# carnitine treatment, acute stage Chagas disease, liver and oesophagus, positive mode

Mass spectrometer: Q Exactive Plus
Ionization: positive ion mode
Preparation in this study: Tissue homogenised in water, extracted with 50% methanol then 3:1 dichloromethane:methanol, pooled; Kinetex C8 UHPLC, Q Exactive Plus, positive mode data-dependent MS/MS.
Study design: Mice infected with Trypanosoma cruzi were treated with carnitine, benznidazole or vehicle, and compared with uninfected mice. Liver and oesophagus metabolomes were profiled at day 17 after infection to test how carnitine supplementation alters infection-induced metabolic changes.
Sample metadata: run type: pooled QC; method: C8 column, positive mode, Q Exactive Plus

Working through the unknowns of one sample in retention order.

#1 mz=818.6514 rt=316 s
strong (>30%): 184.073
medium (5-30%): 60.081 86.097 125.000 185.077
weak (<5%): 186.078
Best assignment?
Small ions: 86.097 C5H12N+, 60.081 C3H10N+.

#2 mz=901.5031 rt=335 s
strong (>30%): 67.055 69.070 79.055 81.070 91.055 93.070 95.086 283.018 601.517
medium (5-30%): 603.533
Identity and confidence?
Small ions: 95.086 C7H11+, 93.070 C7H9+, 91.055 C7H7+, 81.070 C6H9+, 79.055 C6H7+, 69.070 C5H9+, 67.055 C5H7+. Commonly read as 91.055 (benzyl or tropylium), though other structures fit.

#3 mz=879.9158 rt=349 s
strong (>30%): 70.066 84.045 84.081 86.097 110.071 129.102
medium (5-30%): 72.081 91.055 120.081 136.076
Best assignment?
Small ions: 136.076 C8H10NO+, 129.102 C6H13N2O+, 120.081 C8H10N+, 110.071 C5H8N3+, 91.055 C7H7+, 86.097 C5H12N+, 84.081 C5H10N+, 84.045 C4H6NO+, 72.081 C4H10N+, 70.066 C4H8N+. Commonly read as 136.076 (tyrosine immonium), 120.081 (phenylalanine immonium), 110.071 (histidine immonium), though other structures fit.

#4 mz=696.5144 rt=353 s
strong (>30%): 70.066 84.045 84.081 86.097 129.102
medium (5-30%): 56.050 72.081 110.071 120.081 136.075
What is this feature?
Small ions: 129.102 C6H13N2O+, 120.081 C8H10N+, 110.071 C5H8N3+, 86.097 C5H12N+, 84.081 C5H10N+, 84.045 C4H6NO+, 72.081 C4H10N+, 70.066 C4H8N+, 56.050 C3H6N+. Commonly read as 120.081 (phenylalanine immonium), 110.071 (histidine immonium), 84.081 (lysine or pipecolate immonium), though other structures fit. Candidate ion formulas, none certain: C38H70N3O8+ 0.36.

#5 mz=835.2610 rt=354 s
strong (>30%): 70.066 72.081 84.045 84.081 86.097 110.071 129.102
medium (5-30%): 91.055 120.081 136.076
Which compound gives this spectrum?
Small ions: 136.076 C8H10NO+, 129.102 C6H13N2O+, 120.081 C8H10N+, 110.071 C5H8N3+, 91.055 C7H7+, 86.097 C5H12N+, 84.081 C5H10N+, 84.045 C4H6NO+, 72.081 C4H10N+, 70.066 C4H8N+. Commonly read as 136.076 (tyrosine immonium), 120.081 (phenylalanine immonium), 110.071 (histidine immonium), though other structures fit.

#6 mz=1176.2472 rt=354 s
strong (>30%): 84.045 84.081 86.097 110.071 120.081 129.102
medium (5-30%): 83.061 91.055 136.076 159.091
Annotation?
Small ions: 136.076 C8H10NO+, 129.102 C6H13N2O+, 120.081 C8H10N+, 110.071 C5H8N3+, 91.055 C7H7+, 86.097 C5H12N+, 84.081 C5H10N+, 84.045 C4H6NO+, 83.061 C4H7N2+. Commonly read as 136.076 (tyrosine immonium), 120.081 (phenylalanine immonium), 110.071 (histidine immonium), though other structures fit.

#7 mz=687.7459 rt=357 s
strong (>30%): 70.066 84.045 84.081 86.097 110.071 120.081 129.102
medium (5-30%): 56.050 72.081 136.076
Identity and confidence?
Small ions: 136.076 C8H10NO+, 129.102 C6H13N2O+, 120.081 C8H10N+, 110.071 C5H8N3+, 86.097 C5H12N+, 84.081 C5H10N+, 84.045 C4H6NO+, 72.081 C4H10N+, 70.066 C4H8N+. Commonly read as 120.081 (phenylalanine immonium), 110.071 (histidine immonium), 86.097 (leucine or isoleucine immonium), though other structures fit.

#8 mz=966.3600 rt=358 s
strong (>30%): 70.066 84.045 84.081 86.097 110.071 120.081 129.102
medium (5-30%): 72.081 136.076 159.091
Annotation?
Small ions: 136.076 C8H10NO+, 129.102 C6H13N2O+, 120.081 C8H10N+, 110.071 C5H8N3+, 86.097 C5H12N+, 84.081 C5H10N+, 84.045 C4H6NO+, 72.081 C4H10N+, 70.066 C4H8N+. Commonly read as 136.076 (tyrosine immonium), 120.081 (phenylalanine immonium), 110.071 (histidine immonium), though other structures fit.

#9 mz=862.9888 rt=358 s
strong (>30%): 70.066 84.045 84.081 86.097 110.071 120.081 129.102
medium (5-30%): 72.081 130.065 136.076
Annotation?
Small ions: 136.076 C8H10NO+, 130.065 C9H8N+, 129.102 C6H13N2O+, 120.081 C8H10N+, 110.071 C5H8N3+, 86.097 C5H12N+, 84.081 C5H10N+, 84.045 C4H6NO+, 72.081 C4H10N+, 70.066 C4H8N+. Commonly read as 136.076 (tyrosine immonium), 120.081 (phenylalanine immonium), 110.071 (histidine immonium), though other structures fit.

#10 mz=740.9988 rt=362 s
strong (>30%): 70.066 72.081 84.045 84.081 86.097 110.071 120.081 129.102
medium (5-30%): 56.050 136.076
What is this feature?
Small ions: 136.076 C8H10NO+, 129.102 C6H13N2O+, 120.081 C8H10N+, 110.071 C5H8N3+, 86.097 C5H12N+, 84.081 C5H10N+, 84.045 C4H6NO+, 72.081 C4H10N+, 70.066 C4H8N+. Commonly read as 136.076 (tyrosine immonium), 120.081 (phenylalanine immonium), 110.071 (histidine immonium), though other structures fit.

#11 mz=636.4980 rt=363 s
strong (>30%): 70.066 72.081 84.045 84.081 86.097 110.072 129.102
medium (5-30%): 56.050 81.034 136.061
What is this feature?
Small ions: 129.102 C6H13N2O+, 86.097 C5H12N+, 84.081 C5H10N+, 84.045 C4H6NO+, 81.034 C5H5O+, 72.081 C4H10N+, 70.066 C4H8N+, 56.050 C3H6N+. Commonly read as 86.097 (leucine or isoleucine immonium), 84.081 (lysine or pipecolate immonium), 84.045 (glutamate or glutamine fragment), though other structures fit.

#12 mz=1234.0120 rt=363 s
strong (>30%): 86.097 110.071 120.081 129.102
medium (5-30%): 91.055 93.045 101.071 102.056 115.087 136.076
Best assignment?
Small ions: 136.076 C8H10NO+, 129.102 C6H13N2O+, 120.081 C8H10N+, 115.087 C5H11N2O+, 110.071 C5H8N3+, 102.056 C4H8NO2+, 101.071 C4H9N2O+, 93.045 C5H5N2+, 91.055 C7H7+, 86.097 C5H12N+. Commonly read as 136.076 (tyrosine immonium), 120.081 (phenylalanine immonium), 110.071 (histidine immonium), though other structures fit.

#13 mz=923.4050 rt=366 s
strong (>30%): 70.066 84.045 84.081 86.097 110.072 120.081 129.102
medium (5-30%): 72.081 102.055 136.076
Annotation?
Small ions: 136.076 C8H10NO+, 129.102 C6H13N2O+, 120.081 C8H10N+, 110.072 C5H8N3+, 102.055 C4H8NO2+, 86.097 C5H12N+, 84.081 C5H10N+, 84.045 C4H6NO+, 72.081 C4H10N+, 70.066 C4H8N+. Commonly read as 120.081 (phenylalanine immonium), 110.072 (histidine immonium), 86.097 (leucine or isoleucine immonium), though other structures fit.

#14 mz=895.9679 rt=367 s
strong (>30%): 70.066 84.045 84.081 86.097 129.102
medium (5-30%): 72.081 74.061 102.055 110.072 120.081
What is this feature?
Small ions: 129.102 C6H13N2O+, 120.081 C8H10N+, 110.072 C5H8N3+, 102.055 C4H8NO2+, 86.097 C5H12N+, 84.081 C5H10N+, 84.045 C4H6NO+, 74.061 C3H8NO+, 72.081 C4H10N+, 70.066 C4H8N+. Commonly read as 120.081 (phenylalanine immonium), 110.072 (histidine immonium), 86.097 (leucine or isoleucine immonium), though other structures fit.

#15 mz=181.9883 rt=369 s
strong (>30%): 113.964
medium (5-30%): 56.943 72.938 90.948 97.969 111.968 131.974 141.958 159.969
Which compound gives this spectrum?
Reads as inorganic or metal-containing ion. (p = 0.80)

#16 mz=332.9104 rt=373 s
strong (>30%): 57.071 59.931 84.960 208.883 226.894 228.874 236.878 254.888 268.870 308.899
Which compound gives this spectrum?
Reads as inorganic or metal-containing ion. (p = 0.80)

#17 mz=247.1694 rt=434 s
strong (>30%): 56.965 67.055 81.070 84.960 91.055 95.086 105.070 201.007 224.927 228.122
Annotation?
Small ions: 105.070 C8H9+, 95.086 C7H11+, 91.055 C7H7+, 81.070 C6H9+, 67.055 C5H7+. Commonly read as 91.055 (benzyl or tropylium), though other structures fit.
